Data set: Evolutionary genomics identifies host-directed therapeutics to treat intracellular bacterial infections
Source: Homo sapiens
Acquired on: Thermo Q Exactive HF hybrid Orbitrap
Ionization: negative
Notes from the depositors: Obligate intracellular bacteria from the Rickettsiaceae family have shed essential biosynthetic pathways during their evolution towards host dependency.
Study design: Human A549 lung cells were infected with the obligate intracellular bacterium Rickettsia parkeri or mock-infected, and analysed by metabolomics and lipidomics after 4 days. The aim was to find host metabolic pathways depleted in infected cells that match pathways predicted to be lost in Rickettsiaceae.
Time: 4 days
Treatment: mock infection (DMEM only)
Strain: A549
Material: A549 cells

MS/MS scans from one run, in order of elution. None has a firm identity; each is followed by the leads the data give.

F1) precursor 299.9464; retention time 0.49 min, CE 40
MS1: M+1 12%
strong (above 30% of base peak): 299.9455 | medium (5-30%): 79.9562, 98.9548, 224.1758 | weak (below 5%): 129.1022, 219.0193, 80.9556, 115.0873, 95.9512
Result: Likely inorganic or metal-containing ion. Confidence 0.80.

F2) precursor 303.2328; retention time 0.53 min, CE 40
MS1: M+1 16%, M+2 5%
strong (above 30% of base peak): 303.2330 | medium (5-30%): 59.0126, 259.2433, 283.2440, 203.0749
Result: Ion formula probably C20H31O2-. A better scan would help confirm this.

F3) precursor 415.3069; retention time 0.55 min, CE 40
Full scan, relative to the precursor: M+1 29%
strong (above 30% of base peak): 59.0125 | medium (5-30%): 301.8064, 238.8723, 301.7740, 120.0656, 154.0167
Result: Ion formula probably C23H43O6-. A better scan would help confirm this.

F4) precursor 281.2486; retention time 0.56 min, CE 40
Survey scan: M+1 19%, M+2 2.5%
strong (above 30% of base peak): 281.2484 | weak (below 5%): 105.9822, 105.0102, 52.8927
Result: Ion formula probably C18H33O2-. A better scan would help confirm this.

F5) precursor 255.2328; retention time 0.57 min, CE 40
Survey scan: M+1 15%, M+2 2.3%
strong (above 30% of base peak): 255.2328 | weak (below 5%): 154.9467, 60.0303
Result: Ion formula probably C16H31O2-. A better scan would help confirm this.

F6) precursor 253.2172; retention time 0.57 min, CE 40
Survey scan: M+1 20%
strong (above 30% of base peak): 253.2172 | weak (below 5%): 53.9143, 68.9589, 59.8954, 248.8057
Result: Ion formula probably C16H29O2-. A better scan would help confirm this.

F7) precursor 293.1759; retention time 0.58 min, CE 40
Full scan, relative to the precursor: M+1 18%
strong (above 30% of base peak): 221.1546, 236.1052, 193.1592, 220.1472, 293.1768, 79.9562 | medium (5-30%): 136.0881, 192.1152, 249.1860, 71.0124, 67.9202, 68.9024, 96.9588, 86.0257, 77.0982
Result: Neutral losses: CO2 to 249.1860. Candidate ion formulas, none certain: C17H25O4- (60% of fragment height). If C17H25O4-: assigned ions: 249.1860 C16H25O2-, 221.1546 C14H21O2-, 193.1592 C13H21O-. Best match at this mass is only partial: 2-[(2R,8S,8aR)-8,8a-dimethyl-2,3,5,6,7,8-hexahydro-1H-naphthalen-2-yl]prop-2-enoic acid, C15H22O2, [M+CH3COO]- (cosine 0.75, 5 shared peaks).

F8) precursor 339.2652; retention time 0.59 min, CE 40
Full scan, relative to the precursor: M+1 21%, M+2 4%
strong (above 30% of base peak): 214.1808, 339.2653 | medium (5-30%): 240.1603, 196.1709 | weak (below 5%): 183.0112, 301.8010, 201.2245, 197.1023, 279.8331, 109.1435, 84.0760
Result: Likely CUDA (internal standard), O=C(O)CCCCCCCCCCCNC(=O)NC1CCCCC1 or a close isomer (C19H36N2O3, [M-H]-). Confidence 0.75.
Peak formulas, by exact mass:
- 196.1709 C12H22NO- loss of C7H13NO2
- 214.1808 C12H24NO2- loss of C7H11NO
- 240.1603 C13H22NO3- loss of C6H13N
- 339.2653 precursor
Structure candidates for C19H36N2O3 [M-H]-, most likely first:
- CUDA (internal standard), O=C(O)CCCCCCCCCCCNC(=O)NC1CCCCC1: 0.75
- something else: 0.25

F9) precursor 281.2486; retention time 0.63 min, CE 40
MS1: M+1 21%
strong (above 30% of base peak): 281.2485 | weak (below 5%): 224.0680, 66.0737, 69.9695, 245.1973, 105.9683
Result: Ion formula probably C18H33O2-. A better scan would help confirm this.

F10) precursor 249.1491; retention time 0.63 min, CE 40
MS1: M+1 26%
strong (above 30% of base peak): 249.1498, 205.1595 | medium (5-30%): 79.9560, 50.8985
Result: Ion formula probably C15H21O3-. A better scan would help confirm this. Confidence 0.84.
Peak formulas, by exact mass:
- 205.1595 C14H21O- loss of CO2
- 249.1498 precursor

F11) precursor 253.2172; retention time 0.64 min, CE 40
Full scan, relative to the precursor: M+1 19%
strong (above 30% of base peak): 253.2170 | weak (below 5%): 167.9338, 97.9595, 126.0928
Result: Composition C16H29O2-; not identified further. A better scan would help confirm this.

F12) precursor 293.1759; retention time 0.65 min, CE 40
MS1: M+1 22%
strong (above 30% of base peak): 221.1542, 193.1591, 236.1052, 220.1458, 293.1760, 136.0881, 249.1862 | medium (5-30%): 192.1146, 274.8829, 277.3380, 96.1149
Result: Neutral losses: CO2 to 249.1862. Candidate ion formulas, none certain: C17H25O4- (54% of fragment height). If C17H25O4-: peaks explained: 249.1862 C16H25O2-, 221.1542 C14H21O2-, 193.1591 C13H21O-. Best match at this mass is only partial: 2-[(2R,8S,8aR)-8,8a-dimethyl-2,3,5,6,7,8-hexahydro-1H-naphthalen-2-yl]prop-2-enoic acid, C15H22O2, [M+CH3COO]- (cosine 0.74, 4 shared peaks).

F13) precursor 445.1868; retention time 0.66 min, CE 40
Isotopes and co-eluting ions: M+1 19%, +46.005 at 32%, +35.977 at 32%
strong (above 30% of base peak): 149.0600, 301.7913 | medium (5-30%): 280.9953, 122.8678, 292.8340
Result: Composition C24H29O8-; not identified further. A better scan would help confirm this. Confidence 0.92.
Peak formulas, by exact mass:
- 149.0600 C9H9O2-

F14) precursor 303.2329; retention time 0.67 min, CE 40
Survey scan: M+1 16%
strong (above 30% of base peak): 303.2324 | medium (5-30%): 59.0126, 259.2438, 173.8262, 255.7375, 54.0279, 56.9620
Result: Composition C20H31O2-; not identified further. A better scan would help confirm this.

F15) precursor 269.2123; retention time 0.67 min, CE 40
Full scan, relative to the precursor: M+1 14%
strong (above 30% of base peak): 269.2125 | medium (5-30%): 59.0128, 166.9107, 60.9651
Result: Ion formula probably C16H29O3-. A better scan would help confirm this.

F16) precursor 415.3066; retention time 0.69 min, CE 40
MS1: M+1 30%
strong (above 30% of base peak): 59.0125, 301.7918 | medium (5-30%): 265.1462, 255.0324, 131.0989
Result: Ion formula probably C23H43O6-. A better scan would help confirm this.

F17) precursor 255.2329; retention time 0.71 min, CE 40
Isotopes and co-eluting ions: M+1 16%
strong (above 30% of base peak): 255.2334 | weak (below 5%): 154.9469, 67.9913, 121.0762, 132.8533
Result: Ion formula probably C16H31O2-. A better scan would help confirm this.

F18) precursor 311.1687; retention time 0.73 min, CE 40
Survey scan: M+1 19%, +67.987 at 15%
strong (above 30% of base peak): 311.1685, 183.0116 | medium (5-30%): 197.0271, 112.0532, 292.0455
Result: Tentatively C11-LAS, CCCCCCC(CCCC)c1ccc(S(=O)(=O)O)cc1 or a related isomer (C17H28O3S, [M-H]-). Confidence 0.64.
Peak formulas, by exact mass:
- 183.0116 C8H7O3S- loss of C9H20
- 197.0271 C9H9O3S- loss of C8H18
- 311.1685 precursor
Structure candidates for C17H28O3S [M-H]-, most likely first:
- 4-undecan-3-ylbenzenesulfonic acid, CCCCCCCCC(CC)c1ccc(S(=O)(=O)O)cc1: 0.30
- C11-LAS, CCCCCCC(CCCC)c1ccc(S(=O)(=O)O)cc1: 0.08
- something else: 0.62

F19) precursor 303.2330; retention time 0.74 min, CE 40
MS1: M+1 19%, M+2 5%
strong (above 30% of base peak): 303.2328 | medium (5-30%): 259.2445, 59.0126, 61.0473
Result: Ion formula probably C20H31O2-. A better scan would help confirm this.
